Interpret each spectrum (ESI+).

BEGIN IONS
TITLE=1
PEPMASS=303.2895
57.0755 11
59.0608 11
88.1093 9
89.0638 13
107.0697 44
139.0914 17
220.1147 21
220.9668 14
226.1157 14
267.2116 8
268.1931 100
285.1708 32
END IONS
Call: The ion is C18H39O3+. Another ion of the same compound would help confirm this. RT = 2.8 min

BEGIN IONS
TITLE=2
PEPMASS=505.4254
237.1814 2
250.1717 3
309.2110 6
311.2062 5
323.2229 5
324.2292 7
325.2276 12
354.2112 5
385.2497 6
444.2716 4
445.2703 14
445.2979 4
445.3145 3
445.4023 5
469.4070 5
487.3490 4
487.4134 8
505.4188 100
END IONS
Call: Precursor loses H2O to 487.4134, C2H4O2 to 445.4023. No confident formula. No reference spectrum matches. RT = 3.2 min

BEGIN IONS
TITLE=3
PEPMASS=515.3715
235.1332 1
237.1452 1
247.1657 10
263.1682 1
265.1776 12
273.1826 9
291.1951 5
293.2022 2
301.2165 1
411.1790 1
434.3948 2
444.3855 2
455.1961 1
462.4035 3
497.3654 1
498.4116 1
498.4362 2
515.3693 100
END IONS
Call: Tentative composition C30H52NaO5+. This scan alone may not settle the call. Confidence 0.72. RT = 2.3 min.
Fragment ions: 235.1332: C14H19O3+ | 237.1452: C12H22NaO3+ | 247.1657: C14H24NaO2+ | 265.1776: C14H26NaO3+ | 273.1826: C16H26NaO2+ | 291.1951: C18H27O3+ | 301.2165: C20H29O2+ | 515.3693: C30H52NaO5+ (precursor)

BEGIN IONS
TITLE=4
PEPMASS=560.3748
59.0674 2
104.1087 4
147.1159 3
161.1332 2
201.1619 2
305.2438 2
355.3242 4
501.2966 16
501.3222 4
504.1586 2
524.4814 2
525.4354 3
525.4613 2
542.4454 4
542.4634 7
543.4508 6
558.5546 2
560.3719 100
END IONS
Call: Low-mass fragments fit 161.1332 C12H17+, 147.1159 C11H15+. No confident formula. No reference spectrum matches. RT = 3.0 min

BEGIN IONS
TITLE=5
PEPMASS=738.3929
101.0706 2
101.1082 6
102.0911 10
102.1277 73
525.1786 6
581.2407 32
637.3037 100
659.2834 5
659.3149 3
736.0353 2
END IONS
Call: Low-mass fragments fit 102.1277 C6H16N+, 101.1082 C5H13N2+. No confident formula. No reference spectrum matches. RT = 2.7 min

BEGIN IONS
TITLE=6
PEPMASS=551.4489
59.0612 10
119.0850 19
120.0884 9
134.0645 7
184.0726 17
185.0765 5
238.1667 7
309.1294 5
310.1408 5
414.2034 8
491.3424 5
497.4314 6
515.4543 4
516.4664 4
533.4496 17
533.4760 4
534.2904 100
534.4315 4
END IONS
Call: Low-mass fragments fit 119.0850 C9H11+, 59.0612 C2H7N2+. No confident formula. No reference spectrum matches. RT = 2.4 min

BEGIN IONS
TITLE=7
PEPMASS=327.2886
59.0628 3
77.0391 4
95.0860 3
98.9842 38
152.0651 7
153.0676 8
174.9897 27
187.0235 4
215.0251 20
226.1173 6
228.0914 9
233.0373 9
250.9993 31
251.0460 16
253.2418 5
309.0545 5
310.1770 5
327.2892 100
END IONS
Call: Low-mass fragments fit 95.0860 C7H11+, 77.0391 C6H5+. No confident formula. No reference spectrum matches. RT = 3.1 min

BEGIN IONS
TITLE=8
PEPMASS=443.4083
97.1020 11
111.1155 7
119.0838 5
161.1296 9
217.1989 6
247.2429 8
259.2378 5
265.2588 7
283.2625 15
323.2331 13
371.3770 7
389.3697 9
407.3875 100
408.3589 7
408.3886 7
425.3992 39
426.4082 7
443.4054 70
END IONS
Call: Precursor loses 2 H2O to 407.3875. Ranked ion formulas (unconfirmed): C27H55O4+ (score 0.93, explains 47%). If right, neutral C27H54O4, [M+H]+. If C27H55O4+: main product ions: 425.3992 C27H53O3+, 407.3875 C27H51O2+, 283.2625 C18H35O2+, 97.1020 C7H13+. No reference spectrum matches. RT = 3.0 min

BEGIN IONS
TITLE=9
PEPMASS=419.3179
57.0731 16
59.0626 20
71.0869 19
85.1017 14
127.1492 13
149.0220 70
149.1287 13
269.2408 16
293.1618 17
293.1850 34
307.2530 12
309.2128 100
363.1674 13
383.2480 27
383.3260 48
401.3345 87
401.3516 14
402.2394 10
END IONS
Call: Tentative composition C26H43O4+. The call may need more than this one scan. RT = 3.2 min

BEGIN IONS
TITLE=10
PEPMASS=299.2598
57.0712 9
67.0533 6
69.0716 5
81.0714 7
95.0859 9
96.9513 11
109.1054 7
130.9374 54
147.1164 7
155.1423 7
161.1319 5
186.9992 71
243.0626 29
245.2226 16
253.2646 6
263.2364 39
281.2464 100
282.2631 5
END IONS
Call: Tentative composition C18H35O3+. This scan alone may not settle the call. RT = 3.0 min

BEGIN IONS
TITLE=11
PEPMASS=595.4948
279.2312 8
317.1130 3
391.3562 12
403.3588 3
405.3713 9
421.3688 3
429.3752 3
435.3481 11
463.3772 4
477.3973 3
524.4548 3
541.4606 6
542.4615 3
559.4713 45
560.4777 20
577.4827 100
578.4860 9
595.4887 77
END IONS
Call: Likely formula C36H66O6 ([M+H]+, ion C36H67O6+). Confidence 0.88. RT = 2.4 min.
Fragment ions: 279.2312: C18H31O2+ | 391.3562: C26H47O2+ | 405.3713: C27H49O2+ (loss of C9H18O4) | 435.3481: C27H47O4+ (loss of C9H20O2) | 541.4606: C36H61O3+ (loss of 3 H2O) | 559.4713: C36H63O4+ (loss of 2 H2O) | 560.4777: C36H64O4+• | 577.4827: C36H65O5+ (loss of H2O) | 595.4887: C36H67O6+ (precursor)

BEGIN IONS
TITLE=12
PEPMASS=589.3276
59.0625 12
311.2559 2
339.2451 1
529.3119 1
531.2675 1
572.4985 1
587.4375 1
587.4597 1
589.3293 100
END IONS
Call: Tentative composition C35H45N2O6+. Another ion of the same compound would help confirm this. RT = 2.3 min

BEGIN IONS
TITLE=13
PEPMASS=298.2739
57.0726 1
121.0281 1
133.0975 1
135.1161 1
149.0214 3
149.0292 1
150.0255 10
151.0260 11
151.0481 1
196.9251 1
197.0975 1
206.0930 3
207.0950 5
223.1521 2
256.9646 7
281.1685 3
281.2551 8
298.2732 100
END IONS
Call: Tentative composition C18H36NO2+. The call may need more than this one scan. RT = 1.9 min

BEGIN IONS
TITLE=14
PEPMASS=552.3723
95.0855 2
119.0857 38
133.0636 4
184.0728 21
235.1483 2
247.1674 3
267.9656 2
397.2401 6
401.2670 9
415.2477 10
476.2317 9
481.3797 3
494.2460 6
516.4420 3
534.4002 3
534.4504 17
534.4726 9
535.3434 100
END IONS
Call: Precursor loses NH3 to 535.3434. Low-mass fragments fit 119.0857 C9H11+. No confident formula. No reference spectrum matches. RT = 3.1 min

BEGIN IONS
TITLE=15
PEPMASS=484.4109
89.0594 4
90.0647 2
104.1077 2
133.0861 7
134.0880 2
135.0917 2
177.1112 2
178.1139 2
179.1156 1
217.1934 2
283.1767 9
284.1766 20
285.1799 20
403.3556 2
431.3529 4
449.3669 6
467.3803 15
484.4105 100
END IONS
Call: Tentative composition C25H56NO7+. What was isolated is the M+2 isotope of that ion. RT = 2.1 min

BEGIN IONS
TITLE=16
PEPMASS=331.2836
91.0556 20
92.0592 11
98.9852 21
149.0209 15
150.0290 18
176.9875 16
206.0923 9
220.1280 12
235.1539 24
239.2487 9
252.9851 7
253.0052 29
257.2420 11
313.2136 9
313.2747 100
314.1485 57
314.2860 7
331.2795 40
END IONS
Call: Tentatively the lipid MG 16:0 (C19H38O4, [M+H]+). RT = 2.7 min

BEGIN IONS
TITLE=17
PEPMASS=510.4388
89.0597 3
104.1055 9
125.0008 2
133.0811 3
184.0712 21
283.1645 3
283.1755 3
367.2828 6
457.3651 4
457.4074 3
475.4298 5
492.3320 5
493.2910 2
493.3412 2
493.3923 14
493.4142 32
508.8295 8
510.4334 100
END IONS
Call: Low-mass fragments fit 89.0597 C4H9O2+. No confident formula. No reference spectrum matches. RT = 3.1 min

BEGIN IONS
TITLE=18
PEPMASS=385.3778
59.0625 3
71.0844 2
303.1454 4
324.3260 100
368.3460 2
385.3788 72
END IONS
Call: Ranked ion formulas (unconfirmed): C23H49N2O2+ (score 0.13, explains 47%). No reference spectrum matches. RT = 3.1 min

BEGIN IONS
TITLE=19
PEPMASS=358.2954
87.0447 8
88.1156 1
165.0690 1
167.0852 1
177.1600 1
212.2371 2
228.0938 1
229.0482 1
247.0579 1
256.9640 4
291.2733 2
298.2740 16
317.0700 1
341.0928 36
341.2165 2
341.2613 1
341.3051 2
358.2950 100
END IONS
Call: Tentative composition C20H40NO4+. RT = 2.8 min

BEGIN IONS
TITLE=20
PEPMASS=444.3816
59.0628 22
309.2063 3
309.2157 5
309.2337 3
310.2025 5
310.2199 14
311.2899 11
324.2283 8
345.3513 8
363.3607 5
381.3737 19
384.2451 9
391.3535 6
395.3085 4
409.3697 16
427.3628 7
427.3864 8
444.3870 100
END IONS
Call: No confident formula. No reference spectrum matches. RT = 3.1 min

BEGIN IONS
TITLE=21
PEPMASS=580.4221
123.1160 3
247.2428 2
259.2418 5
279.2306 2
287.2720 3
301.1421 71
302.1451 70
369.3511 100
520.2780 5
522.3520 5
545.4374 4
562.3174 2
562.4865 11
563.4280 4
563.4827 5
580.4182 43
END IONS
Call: Tentative composition C33H58NO7+. Likely class: Steroids and steroid derivatives. Confidence 0.64. RT = 2.4 min.
Fragment ions: 259.2418: C19H31+ | 301.1421: C18H21O4+ | 369.3511: C27H45+ | 580.4182: C33H58NO7+ (precursor)
Structure candidates for C33H54O7 [M+NH4]+, most likely first: Cholesterol glucosiduronate, CC(C)CCCC(C)C1CCC2C3CC=C4CC(OC5OC(C(=O)O)C(O)C(O)C5O)CCC4(C)C3CCC12C (0.30) | other (0.70)

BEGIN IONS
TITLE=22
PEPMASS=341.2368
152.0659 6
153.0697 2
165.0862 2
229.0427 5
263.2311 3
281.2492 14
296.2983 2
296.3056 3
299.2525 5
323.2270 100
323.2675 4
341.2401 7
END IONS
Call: Ranked ion formulas (unconfirmed): C17H33N4OS+ (score 0.27, explains 41%). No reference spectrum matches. RT = 3.2 min

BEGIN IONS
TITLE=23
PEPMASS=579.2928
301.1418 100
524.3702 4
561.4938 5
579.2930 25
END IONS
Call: Tentative composition C32H44NaO8+. Confidence 0.72. RT = 2.4 min

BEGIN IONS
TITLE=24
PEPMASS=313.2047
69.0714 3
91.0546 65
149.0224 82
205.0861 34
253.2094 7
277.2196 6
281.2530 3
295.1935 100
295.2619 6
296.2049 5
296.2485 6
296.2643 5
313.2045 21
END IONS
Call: Precursor loses H2O to 295.1935. Low-mass fragments fit 91.0546 C7H7+. Possible markers: 91.0546 (benzyl or tropylium). No confident formula. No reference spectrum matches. RT = 2.3 min

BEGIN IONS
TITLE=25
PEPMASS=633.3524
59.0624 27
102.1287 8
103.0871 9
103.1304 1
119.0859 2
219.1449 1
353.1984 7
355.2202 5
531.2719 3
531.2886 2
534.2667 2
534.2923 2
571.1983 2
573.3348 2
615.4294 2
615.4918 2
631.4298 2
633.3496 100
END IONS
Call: Low-mass fragments fit 119.0859 C9H11+, 103.0871 C4H11N2O+. No confident formula. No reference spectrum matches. RT = 2.8 min

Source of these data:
Organism or sample type: Homo sapiens
Method: positive mode QTOF
Clinical group: fatty liver disease (NAFLD)
Material: serum
Treatment: subcutaneous leptin
Time: 1 month
Title: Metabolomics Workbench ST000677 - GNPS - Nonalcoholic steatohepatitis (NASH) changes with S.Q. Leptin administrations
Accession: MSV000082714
